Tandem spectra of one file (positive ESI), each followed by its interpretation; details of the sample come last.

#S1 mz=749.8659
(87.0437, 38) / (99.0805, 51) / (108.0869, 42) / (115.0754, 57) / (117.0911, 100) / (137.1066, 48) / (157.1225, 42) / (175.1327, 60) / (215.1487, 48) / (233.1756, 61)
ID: Small ions: 157.1225 C9H17O2+, 137.1066 C8H13N2+, 117.0911 C6H13O2+, 115.0754 C6H11O2+, 99.0805 C6H11O+, 87.0437 C4H7O2+. tR 554 s.

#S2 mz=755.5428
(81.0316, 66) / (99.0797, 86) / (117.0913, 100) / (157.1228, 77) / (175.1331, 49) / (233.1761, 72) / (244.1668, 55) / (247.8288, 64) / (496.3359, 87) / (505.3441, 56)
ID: Small ions: 157.1228 C9H17O2+, 117.0913 C6H13O2+. tR 555 s.

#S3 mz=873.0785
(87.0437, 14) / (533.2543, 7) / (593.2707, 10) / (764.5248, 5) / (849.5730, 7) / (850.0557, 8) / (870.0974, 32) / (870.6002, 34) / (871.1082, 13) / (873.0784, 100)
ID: Small ions: 87.0437 C4H7O2+. tR 559 s.

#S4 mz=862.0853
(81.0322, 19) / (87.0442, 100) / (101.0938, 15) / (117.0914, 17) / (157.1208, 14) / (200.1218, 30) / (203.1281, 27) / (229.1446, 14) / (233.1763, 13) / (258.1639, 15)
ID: Small ions: 117.0914 C6H13O2+, 87.0442 C4H7O2+. tR 561 s.

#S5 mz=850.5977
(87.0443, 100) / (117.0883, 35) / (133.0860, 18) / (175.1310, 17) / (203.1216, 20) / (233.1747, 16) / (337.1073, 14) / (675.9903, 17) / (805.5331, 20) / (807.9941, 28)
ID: Small ions: 133.0860 C6H13O3+, 87.0443 C4H7O2+. Often a marker: 133.0860 (polyethylene glycol unit); isomers are possible. tR 562 s.

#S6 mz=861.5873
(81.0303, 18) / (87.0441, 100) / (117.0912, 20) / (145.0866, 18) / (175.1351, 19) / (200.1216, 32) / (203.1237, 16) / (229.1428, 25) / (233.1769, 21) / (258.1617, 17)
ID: Small ions: 145.0866 C7H13O3+, 117.0912 C6H13O2+, 87.0441 C4H7O2+. tR 562 s.

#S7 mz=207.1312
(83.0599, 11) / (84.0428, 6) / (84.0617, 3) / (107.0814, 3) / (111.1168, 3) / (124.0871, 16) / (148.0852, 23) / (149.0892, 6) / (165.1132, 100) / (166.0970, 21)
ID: No annotation. tR 564 s.

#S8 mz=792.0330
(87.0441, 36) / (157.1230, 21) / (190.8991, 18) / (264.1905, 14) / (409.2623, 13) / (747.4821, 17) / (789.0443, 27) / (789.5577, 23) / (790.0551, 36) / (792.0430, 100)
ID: Small ions: 157.1230 C9H17O2+, 87.0441 C4H7O2+. tR 565 s.

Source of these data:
Mass spectrometer: maXis
Run type: blank
Title: Danone fermentation study
